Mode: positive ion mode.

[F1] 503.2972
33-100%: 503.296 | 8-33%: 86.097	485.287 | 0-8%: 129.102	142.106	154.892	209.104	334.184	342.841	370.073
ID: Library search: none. No confident formula. Precursor loses H2O to 485.287. Low-mass fragments fit 86.097 C5H12N+. Possible markers: 86.097 (leucine or isoleucine immonium). Eluted at 224 s.

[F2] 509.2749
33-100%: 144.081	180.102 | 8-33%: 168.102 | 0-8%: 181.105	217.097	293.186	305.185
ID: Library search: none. Candidate ion formulas, none certain: C28H37N4O5+ (score 0.12, explains 75%). Low-mass fragments fit 144.081 C10H10N+. Eluted at 234 s.

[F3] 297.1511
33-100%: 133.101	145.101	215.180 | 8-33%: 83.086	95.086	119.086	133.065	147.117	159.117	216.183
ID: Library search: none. Candidate ion formulas, none certain: C16H25O3S+ (score 0.55, explains 86%). Assuming C16H25O3S+: peaks explained: 215.180 C16H23+, 159.117 C12H15+, 147.117 C11H15+, 145.101 C11H13+, 133.101 C10H13+, 133.065 C9H9O+, 119.086 C9H11+, 95.086 C7H11+, 83.086 C6H11+. Eluted at 218 s.

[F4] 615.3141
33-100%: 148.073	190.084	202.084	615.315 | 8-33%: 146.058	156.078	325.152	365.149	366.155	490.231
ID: Tentatively Urobilinogen, CCC1=C(C)C(Cc2[nH]c(Cc3[nH]c(CC4NC(=O)C(C)=C4CC)c(C)c3CCC(=O)O)c(CCC(=O)O)c2C)NC1=O (C33H44N4O6, [M+Na]+). Eluted at 230 s.
Possible structures for C33H44N4O6 [M+Na]+ (probability): Urobilinogen, CCC1=C(C)C(Cc2[nH]c(Cc3[nH]c(CC4NC(=O)C(C)=C4CC)c(C)c3CCC(=O)O)c(CCC(=O)O)c2C)NC1=O: 69%; CCC1=C(C)C(Cc2[nH]c(Cc3[nH]c(CC4NC(=O)C(CC)=C4C)c(C)c3CCC(=O)O)c(CCC(=O)O)c2C)NC1=O: 8%; none of these: 23%
Assigned peaks: 146.058 C7H9NNaO+; 148.073 C7H11NNaO+; 190.084 C9H13NNaO2+; 202.084 C10H13NNaO2+; 490.231 C26H33N3NaO5+ loss of C7H11NO; 615.315 C33H44N4NaO6+ precursor

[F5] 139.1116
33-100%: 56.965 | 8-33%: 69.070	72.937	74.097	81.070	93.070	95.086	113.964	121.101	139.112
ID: The ion is C9H15O+. Some main peaks are unassigned, so the spectrum may be mixed. Eluted at 224 s.

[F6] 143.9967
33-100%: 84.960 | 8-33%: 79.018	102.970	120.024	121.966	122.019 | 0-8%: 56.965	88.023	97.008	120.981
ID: Likely inorganic or metal-containing ion. A better scan would help confirm this. Eluted at 214 s.

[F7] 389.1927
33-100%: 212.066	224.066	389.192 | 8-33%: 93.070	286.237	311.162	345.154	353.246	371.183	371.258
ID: Best ion formula, uncertain: C20H30NaO6+. Eluted at 231 s.
Assigned peaks: 93.070 C7H9+; 311.162 C18H24NaO3+ loss of C2H6O3; 371.183 C20H28NaO5+ loss of H2O; 389.192 C20H30NaO6+ precursor

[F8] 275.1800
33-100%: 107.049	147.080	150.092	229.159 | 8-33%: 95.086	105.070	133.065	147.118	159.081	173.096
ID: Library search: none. No confident formula. Low-mass fragments fit 105.070 C8H9+, 95.086 C7H11+. Eluted at 221 s.

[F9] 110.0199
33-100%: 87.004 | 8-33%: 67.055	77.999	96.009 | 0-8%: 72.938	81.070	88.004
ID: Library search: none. No confident formula. Eluted at 220 s.

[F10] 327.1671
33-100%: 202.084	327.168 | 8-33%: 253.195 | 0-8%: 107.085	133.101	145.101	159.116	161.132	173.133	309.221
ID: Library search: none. No confident formula. Low-mass fragments fit 173.133 C13H17+, 161.132 C12H17+, 159.116 C12H15+, 145.101 C11H13+, 133.101 C10H13+, 107.085 C8H11+. Eluted at 236 s.

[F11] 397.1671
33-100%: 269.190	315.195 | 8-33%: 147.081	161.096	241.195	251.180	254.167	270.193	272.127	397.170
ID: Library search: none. Candidate ion formulas, none certain: C20H29O6S+ (score 0.11, explains 74%). Eluted at 230 s.

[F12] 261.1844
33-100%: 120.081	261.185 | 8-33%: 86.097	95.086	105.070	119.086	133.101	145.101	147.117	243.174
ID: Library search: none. No confident formula. Precursor loses H2O to 243.174. Low-mass fragments fit 147.117 C11H15+, 145.101 C11H13+, 133.101 C10H13+, 119.086 C9H11+, 105.070 C8H9+, 95.086 C7H11+, 86.097 C5H12N+. Possible markers: 86.097 (leucine or isoleucine immonium). Eluted at 215 s.

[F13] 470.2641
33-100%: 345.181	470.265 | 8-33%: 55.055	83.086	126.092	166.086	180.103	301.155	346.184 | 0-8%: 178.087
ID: Best ion formula, uncertain: C26H36N3O5+. May be an in-source fragment. Eluted at 218 s.
Assigned peaks: 55.055 C4H7+; 83.086 C6H11+; 126.092 C7H12NO+; 166.086 C9H12NO2+; 178.087 C10H12NO2+; 180.103 C10H14NO2+; 301.155 C17H21N2O3+ loss of C9H15NO2; 345.181 C19H25N2O4+ loss of C7H11NO; 470.265 C26H36N3O5+ precursor

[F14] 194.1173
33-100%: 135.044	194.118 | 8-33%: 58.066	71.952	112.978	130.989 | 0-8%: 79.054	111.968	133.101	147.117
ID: Ion C11H16NO2+, likely [M]+ of C11H16NO2; structure open. Eluted at 225 s.
Possible structures for C11H16NO2 [M]+ (probability): (4-carboxyphenyl)methyl-trimethylazanium, C[N+](C)(C)Cc1ccc(C(=O)O)cc1: 48%; (3-carboxyphenyl)methyl-trimethylazanium, C[N+](C)(C)Cc1cccc(C(=O)O)c1: 3%; none of these: 49%
Assigned peaks: 58.066 C3H8N+ loss of C8H8O2; 79.054 C6H7+ loss of C5H9NO2; 133.101 C10H13+ loss of CH3NO2; 135.044 C8H7O2+ loss of C3H9N; 194.118 C11H16NO2+ precursor

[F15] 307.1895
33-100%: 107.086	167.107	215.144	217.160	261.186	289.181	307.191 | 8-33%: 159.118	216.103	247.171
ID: Best ion formula, uncertain: C18H27O4+. Eluted at 227 s.
Possible structures for C18H26O4 [M+H]+ (probability): CC(C1C(=O)CC(C)(C)CC1=O)C1C(=O)CC(C)(C)CC1=O: 5%; CC(C1=C(O)CC(C)(C)CC1=O)C1C(=O)CC(C)(C)CC1=O: 5%; none of these: 90%
Assigned peaks: 107.086 C8H11+; 167.107 C10H15O2+ loss of C8H12O2; 217.160 C15H21O+ loss of C3H6O3; 261.186 C17H25O2+ loss of CH2O2; 289.181 C18H25O3+ loss of H2O; 307.191 C18H27O4+ precursor

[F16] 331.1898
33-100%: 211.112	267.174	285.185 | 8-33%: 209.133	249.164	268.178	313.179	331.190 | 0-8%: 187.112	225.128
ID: Tentatively 15-Hydroxy-7-oxodehydroabietic acid, CC(C)(O)c1ccc2c(c1)C(=O)CC1C(C)(C(=O)O)CCCC21C or a related isomer (C20H26O4, [M+H]+). Eluted at 229 s.
Possible structures for C20H26O4 [M+H]+ (probability): 15-Hydroxy-7-oxodehydroabietic acid, CC(C)(O)c1ccc2c(c1)C(=O)CC1C(C)(C(=O)O)CCCC21C: 25%; C=C(CO)c1ccc2c(c1)C(O)CC1C(C)(C(=O)O)CCCC21C: 12%; none of these: 63%
Assigned peaks: 187.112 C13H15O+ loss of C7H12O3; 209.133 C16H17+ loss of C4H10O4; 211.112 C15H15O+ loss of C5H12O3; 225.128 C16H17O+ loss of C4H10O3; 249.164 C19H21+ loss of CH6O4; 267.174 C19H23O+ loss of CH2O2 + H2O; 285.185 C19H25O2+ loss of CH2O2; 313.179 C20H25O3+ loss of H2O; 331.190 C20H27O4+ precursor

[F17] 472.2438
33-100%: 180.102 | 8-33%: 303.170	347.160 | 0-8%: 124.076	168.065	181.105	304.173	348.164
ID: The ion is C25H34N3O6+. A better scan would help confirm this. Eluted at 226 s.
Assigned peaks: 124.076 C7H10NO+; 168.065 C8H10NO3+; 180.102 C10H14NO2+; 303.170 C17H23N2O3+ loss of C8H11NO3; 347.160 C18H23N2O5+ loss of C7H11NO

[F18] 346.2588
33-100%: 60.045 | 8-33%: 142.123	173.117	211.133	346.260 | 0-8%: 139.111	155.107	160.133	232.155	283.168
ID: Best ion formula, uncertain: C18H36NO5+. A better scan would help confirm this. Eluted at 224 s.
Assigned peaks: 60.045 C2H6NO+; 139.111 C9H15O+; 142.123 C8H16NO+; 160.133 C8H18NO2+ loss of C10H18O3; 173.117 C9H17O3+ loss of C9H19NO2; 232.155 C11H22NO4+ loss of C7H14O; 346.260 C18H36NO5+ precursor

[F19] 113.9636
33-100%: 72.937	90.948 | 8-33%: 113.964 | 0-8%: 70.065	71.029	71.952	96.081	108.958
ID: Reads as iron adduct ion (FeC2H4NO+). Eluted at 211 s.

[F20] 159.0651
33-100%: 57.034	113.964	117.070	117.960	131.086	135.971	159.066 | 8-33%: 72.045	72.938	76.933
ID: Best ion formula, uncertain: C7H11O4+. A better scan would help confirm this. Eluted at 212 s.

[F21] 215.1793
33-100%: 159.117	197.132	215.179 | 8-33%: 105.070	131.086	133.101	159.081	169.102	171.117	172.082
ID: The ion is C16H23+. Eluted at 230 s.
Assigned peaks: 105.070 C8H9+ loss of C8H14; 131.086 C10H11+ loss of C6H12; 133.101 C10H13+ loss of C6H10; 159.117 C12H15+ loss of C4H8; 171.117 C13H15+ loss of C3H8; 215.179 C16H23+ precursor

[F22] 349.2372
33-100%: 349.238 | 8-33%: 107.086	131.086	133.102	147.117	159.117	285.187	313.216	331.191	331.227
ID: The ion is C21H33O4+. Class: Steroids and steroid derivatives. Eluted at 213 s.
Assigned peaks: 107.086 C8H11+; 131.086 C10H11+; 133.102 C10H13+; 147.117 C11H15+; 159.117 C12H15+ loss of C9H18O4; 313.216 C21H29O2+ loss of 2 H2O; 331.227 C21H31O3+ loss of H2O; 349.238 C21H33O4+ precursor

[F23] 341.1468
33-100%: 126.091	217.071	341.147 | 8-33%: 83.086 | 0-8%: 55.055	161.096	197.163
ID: Best ion formula, uncertain: C17H22N2NaO4+. A better scan would help confirm this. Eluted at 211 s.
Assigned peaks: 55.055 C4H7+; 83.086 C6H11+; 126.091 C7H12NO+; 161.096 C11H13O+ loss of C6H9N2NaO3; 217.071 C10H12NNaO3+•; 341.147 C17H22N2NaO4+ precursor

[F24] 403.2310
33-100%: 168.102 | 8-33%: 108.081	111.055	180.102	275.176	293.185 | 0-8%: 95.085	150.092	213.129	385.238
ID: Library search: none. No confident formula. Low-mass fragments fit 150.092 C9H12NO+, 111.055 C5H7N2O+, 108.081 C7H10N+. Eluted at 223 s.

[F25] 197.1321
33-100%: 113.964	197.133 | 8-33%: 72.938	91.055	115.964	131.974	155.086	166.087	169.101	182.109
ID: The ion is C15H17+. A better scan would help confirm this. Eluted at 227 s.

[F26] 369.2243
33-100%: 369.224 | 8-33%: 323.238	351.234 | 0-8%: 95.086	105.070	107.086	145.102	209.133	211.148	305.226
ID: Best ion formula, uncertain: C18H34NaO6+. The call may need more than this one scan. Eluted at 229 s.

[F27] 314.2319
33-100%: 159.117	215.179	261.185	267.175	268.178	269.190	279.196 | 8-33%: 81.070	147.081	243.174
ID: Ion C17H32NO4+, likely [M+NH4]+ of C17H28O4; structure open. Eluted at 228 s.
Assigned peaks: 81.070 C6H9+; 147.081 C10H11O+ loss of C7H21NO3; 159.117 C12H15+ loss of C5H17NO4; 215.179 C16H23+ loss of CH9NO4; 243.174 C17H23O+ loss of H9NO3; 261.185 C17H25O2+ loss of 2 H2O + NH3; 279.196 C17H27O3+ loss of H2O + NH3

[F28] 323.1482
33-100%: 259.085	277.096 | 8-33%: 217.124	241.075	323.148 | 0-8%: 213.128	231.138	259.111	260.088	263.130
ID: The ion is C17H23O6+. A better scan would help confirm this. Some main peaks are unassigned, so the spectrum may be mixed. Eluted at 223 s.

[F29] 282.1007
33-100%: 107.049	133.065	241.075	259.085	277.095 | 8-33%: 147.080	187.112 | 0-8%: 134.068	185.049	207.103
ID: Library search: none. No confident formula. Low-mass fragments fit 107.049 C7H7O+. Eluted at 224 s.

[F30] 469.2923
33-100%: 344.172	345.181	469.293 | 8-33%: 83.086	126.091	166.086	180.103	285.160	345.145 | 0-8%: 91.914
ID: Best ion formula, uncertain: C27H42NaO5+. This ion alone may not settle the call. Some main peaks are unassigned, so the spectrum may be mixed. Eluted at 231 s.

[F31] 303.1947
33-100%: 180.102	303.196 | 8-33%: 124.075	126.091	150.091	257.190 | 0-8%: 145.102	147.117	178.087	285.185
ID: Best ion formula, uncertain: C19H27O3+. This ion alone may not settle the call. Some main peaks are unassigned, so the spectrum may be mixed. Eluted at 217 s.

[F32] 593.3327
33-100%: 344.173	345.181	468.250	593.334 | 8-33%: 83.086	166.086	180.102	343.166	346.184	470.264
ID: Tentatively Urobilinogen, CCC1=C(C)C(Cc2[nH]c(Cc3[nH]c(CC4NC(=O)C(C)=C4CC)c(C)c3CCC(=O)O)c(CCC(=O)O)c2C)NC1=O (C33H44N4O6, [M+H]+). Class: Tetrapyrroles and derivatives. Eluted at 228 s.
Possible structures for C33H44N4O6 [M+H]+ (probability): Urobilinogen, CCC1=C(C)C(Cc2[nH]c(Cc3[nH]c(CC4NC(=O)C(C)=C4CC)c(C)c3CCC(=O)O)c(CCC(=O)O)c2C)NC1=O: 54%; none of these: 46%
Assigned peaks: 83.086 C6H11+; 166.086 C9H12NO2+; 180.102 C10H14NO2+; 343.166 C19H23N2O4+; 344.173 C19H24N2O4+•; 345.181 C19H25N2O4+; 468.250 C26H34N3O5+ loss of C7H11NO; 470.264 C26H36N3O5+ loss of C7H9NO; 593.334 C33H45N4O6+ precursor

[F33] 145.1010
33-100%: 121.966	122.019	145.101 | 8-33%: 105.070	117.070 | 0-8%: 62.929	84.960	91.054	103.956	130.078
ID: The ion is C11H13+. A better scan would help confirm this. Eluted at 217 s.

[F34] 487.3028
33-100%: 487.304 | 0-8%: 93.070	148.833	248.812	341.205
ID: The ion is C27H44NaO6+. A better scan would help confirm this. Eluted at 234 s.

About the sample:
Source: Rattus norvegicus
Acquired on: Q Exactive
Preparation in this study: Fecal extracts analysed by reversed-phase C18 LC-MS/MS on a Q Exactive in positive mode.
Setting: normal light-dark cycle
Treatment: control diet
Material: feces
Title: ONR Primary - Rat - fecal
Tags: ONR, Stool, metabolomics, sleep, GNPS
Repository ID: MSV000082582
